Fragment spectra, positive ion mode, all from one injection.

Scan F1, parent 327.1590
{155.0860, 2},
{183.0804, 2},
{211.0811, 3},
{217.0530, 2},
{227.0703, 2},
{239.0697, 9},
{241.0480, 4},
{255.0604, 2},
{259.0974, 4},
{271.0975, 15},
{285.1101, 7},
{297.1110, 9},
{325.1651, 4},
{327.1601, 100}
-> Ion formula C20H23O4+; adduct and structure open. A better scan would help confirm this. RT 12.9 min.

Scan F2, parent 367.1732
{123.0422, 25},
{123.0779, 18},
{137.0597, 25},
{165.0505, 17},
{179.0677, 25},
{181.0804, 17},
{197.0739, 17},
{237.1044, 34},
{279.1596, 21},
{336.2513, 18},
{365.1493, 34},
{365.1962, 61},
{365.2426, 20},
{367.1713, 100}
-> Best ion formula, uncertain: C17H28NaO7+. The call may need more than this one scan. RT 12.9 min.

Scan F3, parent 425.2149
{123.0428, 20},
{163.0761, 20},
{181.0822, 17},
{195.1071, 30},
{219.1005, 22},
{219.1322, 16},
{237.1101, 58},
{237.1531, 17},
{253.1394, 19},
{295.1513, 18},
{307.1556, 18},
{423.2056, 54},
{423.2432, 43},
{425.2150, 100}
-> Best ion formula, uncertain: C20H34NaO8+. A better scan would help confirm this. RT 12.9 min.

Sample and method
Organism or sample type: Citrus sinensis
MS platform: maXis 4G
Study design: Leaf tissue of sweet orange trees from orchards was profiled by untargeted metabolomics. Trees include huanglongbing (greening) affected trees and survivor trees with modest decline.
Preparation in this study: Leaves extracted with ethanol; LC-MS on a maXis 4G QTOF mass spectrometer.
Extract: ethanol
Method: maXis 4G LC-MS
Material: leaf
Title: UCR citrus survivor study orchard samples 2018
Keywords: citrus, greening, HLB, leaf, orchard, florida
